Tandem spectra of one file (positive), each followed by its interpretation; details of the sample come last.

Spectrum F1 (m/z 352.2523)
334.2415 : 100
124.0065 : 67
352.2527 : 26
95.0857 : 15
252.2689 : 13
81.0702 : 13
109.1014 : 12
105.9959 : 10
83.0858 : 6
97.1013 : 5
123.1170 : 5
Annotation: Small ions: 109.1014 C8H13+, 97.1013 C7H13+, 95.0857 C7H11+, 83.0858 C6H11+, 81.0702 C6H9+. No confident formula. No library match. tR 9.8 min.

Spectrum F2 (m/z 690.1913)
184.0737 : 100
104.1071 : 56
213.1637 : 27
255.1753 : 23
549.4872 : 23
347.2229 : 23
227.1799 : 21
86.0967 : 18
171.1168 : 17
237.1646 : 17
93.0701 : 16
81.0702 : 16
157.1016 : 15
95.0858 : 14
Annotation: Small ions: 171.1168 C13H15+, 157.1016 C12H13+, 104.1071 C5H14NO+, 95.0858 C7H11+, 93.0701 C7H9+, 86.0967 C5H12N+, 81.0702 C6H9+. Possible markers: 104.1071 (choline). No confident formula. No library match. tR 10.1 min.

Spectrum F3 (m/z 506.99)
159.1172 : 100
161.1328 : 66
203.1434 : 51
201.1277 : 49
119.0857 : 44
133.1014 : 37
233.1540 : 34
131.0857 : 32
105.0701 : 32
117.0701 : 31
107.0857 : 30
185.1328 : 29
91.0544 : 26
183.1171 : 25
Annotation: Small ions: 161.1328 C12H17+, 159.1172 C12H15+, 133.1014 C10H13+, 131.0857 C10H11+, 119.0857 C9H11+, 117.0701 C9H9+, 107.0857 C8H11+, 105.0701 C8H9+, 91.0544 C7H7+. Possible markers: 91.0544 (benzyl or tropylium). No confident formula. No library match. tR 9.8 min.

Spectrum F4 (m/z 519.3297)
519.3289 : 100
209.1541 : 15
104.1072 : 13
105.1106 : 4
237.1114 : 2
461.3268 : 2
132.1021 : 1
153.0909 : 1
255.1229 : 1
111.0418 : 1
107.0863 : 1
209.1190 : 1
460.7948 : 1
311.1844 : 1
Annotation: Small ions: 132.1021 C6H14NO2+, 107.0863 C8H11+, 104.1072 C5H14NO+. Possible markers: 104.1072 (choline). No confident formula. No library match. tR 11.2 min.

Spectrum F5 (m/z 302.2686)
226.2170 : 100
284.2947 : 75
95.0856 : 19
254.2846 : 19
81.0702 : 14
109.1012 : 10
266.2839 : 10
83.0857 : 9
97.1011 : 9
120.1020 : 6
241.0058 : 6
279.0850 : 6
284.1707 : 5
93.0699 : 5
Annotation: Small ions: 120.1020 C5H14NO2+, 97.1011 C7H13+, 95.0856 C7H11+, 83.0857 C6H11+, 81.0702 C6H9+. No confident formula. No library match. tR 10.0 min.

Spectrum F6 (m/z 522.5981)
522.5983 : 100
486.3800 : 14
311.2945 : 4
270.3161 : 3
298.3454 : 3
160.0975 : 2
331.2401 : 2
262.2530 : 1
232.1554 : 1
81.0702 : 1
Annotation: Small ions: 160.0975 C7H14NO3+, 81.0702 C6H9+. No confident formula. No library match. tR 11.9 min.

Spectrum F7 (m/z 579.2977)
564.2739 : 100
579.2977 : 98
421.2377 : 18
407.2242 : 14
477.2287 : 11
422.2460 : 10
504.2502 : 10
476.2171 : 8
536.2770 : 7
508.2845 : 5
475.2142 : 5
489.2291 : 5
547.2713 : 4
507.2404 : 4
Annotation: No confident formula. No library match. tR 12.3 min.

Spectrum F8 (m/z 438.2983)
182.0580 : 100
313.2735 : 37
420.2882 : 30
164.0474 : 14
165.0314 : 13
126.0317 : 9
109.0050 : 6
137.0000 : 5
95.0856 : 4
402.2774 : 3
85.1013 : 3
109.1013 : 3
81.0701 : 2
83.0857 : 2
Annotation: No confident formula. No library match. tR 10.2 min.

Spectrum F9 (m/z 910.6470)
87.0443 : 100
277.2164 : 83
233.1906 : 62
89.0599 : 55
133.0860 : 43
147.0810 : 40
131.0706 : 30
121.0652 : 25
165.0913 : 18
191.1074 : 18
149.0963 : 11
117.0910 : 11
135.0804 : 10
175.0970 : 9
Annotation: Small ions: 149.0963 C10H13O+, 131.0706 C6H11O3+, 121.0652 C8H9O+, 89.0599 C4H9O2+, 87.0443 C4H7O2+. Possible markers: 89.0599 (polyethylene glycol unit). No confident formula. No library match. tR 11.0 min.

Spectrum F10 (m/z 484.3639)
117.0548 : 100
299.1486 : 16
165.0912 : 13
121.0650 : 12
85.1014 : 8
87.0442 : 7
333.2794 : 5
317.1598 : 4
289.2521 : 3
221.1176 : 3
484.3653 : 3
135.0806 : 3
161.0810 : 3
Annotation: Small ions: 121.0650 C8H9O+, 117.0548 C5H9O3+, 87.0442 C4H7O2+, 85.1014 C6H13+. No confident formula. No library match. tR 11.3 min.

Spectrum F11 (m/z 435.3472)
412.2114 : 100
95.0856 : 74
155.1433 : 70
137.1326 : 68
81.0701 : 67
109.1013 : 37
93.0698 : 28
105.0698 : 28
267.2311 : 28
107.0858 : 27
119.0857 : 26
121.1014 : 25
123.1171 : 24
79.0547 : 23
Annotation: Small ions: 155.1433 C10H19O+, 137.1326 C10H17+, 123.1171 C9H15+, 121.1014 C9H13+, 119.0857 C9H11+, 109.1013 C8H13+, 107.0858 C8H11+, 105.0698 C8H9+, 95.0856 C7H11+, 93.0698 C7H9+, 81.0701 C6H9+, 79.0547 C6H7+. No confident formula. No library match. tR 10.1 min.

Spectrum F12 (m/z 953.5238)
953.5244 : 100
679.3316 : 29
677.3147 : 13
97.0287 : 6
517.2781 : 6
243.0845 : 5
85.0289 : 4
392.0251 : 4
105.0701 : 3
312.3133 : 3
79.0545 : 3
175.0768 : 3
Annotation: Small ions: 105.0701 C8H9+, 97.0287 C5H5O2+, 85.0289 C4H5O2+, 79.0545 C6H7+. No confident formula. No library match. tR 11.3 min.

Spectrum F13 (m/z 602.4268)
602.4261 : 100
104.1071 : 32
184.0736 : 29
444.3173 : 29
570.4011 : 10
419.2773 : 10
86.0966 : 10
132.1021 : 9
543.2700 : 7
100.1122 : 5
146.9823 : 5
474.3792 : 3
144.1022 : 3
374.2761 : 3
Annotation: Small ions: 144.1022 C7H14NO2+, 132.1021 C6H14NO2+, 104.1071 C5H14NO+, 100.1122 C6H14N+, 86.0966 C5H12N+. Possible markers: 104.1071 (choline). No confident formula. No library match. tR 10.5 min.

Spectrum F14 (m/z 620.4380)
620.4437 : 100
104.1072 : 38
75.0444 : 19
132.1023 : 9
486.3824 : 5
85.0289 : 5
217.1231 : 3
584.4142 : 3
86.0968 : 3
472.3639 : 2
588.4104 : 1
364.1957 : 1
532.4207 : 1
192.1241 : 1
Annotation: Small ions: 132.1023 C6H14NO2+, 104.1072 C5H14NO+, 86.0968 C5H12N+, 85.0289 C4H5O2+, 75.0444 C3H7O2+. Possible markers: 104.1072 (choline). No confident formula. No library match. tR 11.9 min.

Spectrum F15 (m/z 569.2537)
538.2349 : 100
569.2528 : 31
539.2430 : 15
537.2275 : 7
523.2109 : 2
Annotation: No confident formula. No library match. tR 12.0 min.

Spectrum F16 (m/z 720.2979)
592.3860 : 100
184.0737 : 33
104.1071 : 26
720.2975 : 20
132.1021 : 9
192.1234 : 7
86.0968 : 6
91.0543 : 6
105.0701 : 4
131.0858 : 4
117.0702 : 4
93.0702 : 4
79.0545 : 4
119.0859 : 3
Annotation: Small ions: 132.1021 C6H14NO2+, 104.1071 C5H14NO+, 91.0543 C7H7+, 86.0968 C5H12N+. Possible markers: 104.1071 (choline). No confident formula. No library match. tR 9.9 min.

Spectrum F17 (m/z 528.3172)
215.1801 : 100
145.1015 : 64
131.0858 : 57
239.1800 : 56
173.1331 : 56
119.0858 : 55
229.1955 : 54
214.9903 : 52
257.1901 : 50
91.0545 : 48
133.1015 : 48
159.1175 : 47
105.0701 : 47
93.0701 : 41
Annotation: Small ions: 173.1331 C13H17+, 159.1175 C12H15+, 145.1015 C11H13+, 133.1015 C10H13+, 131.0858 C10H11+, 119.0858 C9H11+, 105.0701 C8H9+, 93.0701 C7H9+, 91.0545 C7H7+. Possible markers: 91.0545 (benzyl or tropylium). No confident formula. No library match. tR 9.8 min.

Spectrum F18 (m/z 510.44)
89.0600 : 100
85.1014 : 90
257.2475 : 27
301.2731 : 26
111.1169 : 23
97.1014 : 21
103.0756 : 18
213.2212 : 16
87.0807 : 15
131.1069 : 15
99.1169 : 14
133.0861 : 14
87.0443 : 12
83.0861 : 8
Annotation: Small ions: 131.1069 C7H15O2+, 111.1169 C8H15+, 103.0756 C5H11O2+, 99.1169 C7H15+, 97.1014 C7H13+, 89.0600 C4H9O2+, 87.0807 C5H11O+, 87.0443 C4H7O2+, 85.1014 C6H13+, 83.0861 C6H11+. Possible markers: 89.0600 (polyethylene glycol unit). No confident formula. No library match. tR 11.4 min.

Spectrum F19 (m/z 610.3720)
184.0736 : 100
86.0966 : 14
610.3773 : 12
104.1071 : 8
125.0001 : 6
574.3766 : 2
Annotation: Small ions: 104.1071 C5H14NO+, 86.0966 C5H12N+. No confident formula. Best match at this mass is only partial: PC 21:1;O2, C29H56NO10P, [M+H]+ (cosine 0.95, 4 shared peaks). tR 10.3 min.

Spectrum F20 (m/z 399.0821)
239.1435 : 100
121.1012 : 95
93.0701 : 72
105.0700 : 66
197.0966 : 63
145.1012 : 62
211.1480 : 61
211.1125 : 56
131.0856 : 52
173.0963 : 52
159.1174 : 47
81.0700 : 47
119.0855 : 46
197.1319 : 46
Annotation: Small ions: 159.1174 C12H15+, 145.1012 C11H13+, 131.0856 C10H11+, 121.1012 C9H13+, 119.0855 C9H11+, 105.0700 C8H9+, 93.0701 C7H9+, 81.0700 C6H9+. No confident formula. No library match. tR 10.1 min.

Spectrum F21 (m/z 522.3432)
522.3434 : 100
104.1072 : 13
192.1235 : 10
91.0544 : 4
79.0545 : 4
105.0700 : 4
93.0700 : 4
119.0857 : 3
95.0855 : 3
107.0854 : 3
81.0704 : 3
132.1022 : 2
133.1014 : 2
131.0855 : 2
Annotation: Small ions: 133.1014 C10H13+, 132.1022 C6H14NO2+, 131.0855 C10H11+, 119.0857 C9H11+, 107.0854 C8H11+, 105.0700 C8H9+, 104.1072 C5H14NO+, 95.0855 C7H11+, 93.0700 C7H9+, 91.0544 C7H7+, 81.0704 C6H9+, 79.0545 C6H7+. Possible markers: 104.1072 (choline), 91.0544 (benzyl or tropylium). No confident formula. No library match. tR 9.8 min.

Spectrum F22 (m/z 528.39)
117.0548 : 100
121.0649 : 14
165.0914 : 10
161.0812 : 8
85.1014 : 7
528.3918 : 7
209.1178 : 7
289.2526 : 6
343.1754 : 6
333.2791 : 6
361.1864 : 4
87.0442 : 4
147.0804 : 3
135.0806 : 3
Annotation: Small ions: 117.0548 C5H9O3+, 85.1014 C6H13+. No confident formula. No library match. tR 11.3 min.

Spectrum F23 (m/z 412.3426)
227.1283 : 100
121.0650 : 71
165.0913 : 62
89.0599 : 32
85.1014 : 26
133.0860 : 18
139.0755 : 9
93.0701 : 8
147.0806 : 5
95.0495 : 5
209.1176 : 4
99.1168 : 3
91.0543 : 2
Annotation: Small ions: 121.0650 C8H9O+, 93.0701 C7H9+, 89.0599 C4H9O2+, 85.1014 C6H13+. Possible markers: 89.0599 (polyethylene glycol unit). No confident formula. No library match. tR 11.2 min.

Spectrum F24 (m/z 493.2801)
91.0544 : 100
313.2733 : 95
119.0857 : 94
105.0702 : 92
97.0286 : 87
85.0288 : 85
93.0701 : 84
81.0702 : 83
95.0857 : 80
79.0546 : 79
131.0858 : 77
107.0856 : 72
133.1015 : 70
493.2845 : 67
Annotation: Small ions: 133.1015 C10H13+, 131.0858 C10H11+, 119.0857 C9H11+, 107.0856 C8H11+, 105.0702 C8H9+, 97.0286 C5H5O2+, 95.0857 C7H11+, 93.0701 C7H9+, 91.0544 C7H7+, 85.0288 C4H5O2+, 81.0702 C6H9+, 79.0546 C6H7+. Possible markers: 91.0544 (benzyl or tropylium). No confident formula. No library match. tR 9.8 min.

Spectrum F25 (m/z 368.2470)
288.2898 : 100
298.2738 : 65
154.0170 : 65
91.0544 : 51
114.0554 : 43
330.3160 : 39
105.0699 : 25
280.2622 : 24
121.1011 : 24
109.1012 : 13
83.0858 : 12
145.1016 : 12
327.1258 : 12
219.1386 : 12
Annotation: Small ions: 145.1016 C11H13+, 121.1011 C9H13+, 114.0554 C5H8NO2+, 109.1012 C8H13+, 105.0699 C8H9+, 91.0544 C7H7+, 83.0858 C6H11+. Possible markers: 91.0544 (benzyl or tropylium). No confident formula. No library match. tR 10.3 min.

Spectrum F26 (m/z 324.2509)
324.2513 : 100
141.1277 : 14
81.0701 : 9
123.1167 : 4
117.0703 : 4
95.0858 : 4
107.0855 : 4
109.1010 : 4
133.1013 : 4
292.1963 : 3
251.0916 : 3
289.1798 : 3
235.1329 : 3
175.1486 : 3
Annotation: Small ions: 141.1277 C9H17O+, 123.1167 C9H15+, 117.0703 C9H9+, 109.1010 C8H13+, 107.0855 C8H11+, 95.0858 C7H11+, 81.0701 C6H9+. No confident formula. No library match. tR 10.0 min.

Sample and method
Organism listed for the study: Pseudonitzschia
Mass spectrometer: Q-Exactive
Study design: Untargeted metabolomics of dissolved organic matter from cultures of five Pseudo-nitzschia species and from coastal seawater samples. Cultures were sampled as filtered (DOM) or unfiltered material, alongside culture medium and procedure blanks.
Sample metadata: material: coastal seawater dissolved organic matter; extract: unfiltered; setting: coastal seawater site
Title: Pseudonitzschia Metabolomes
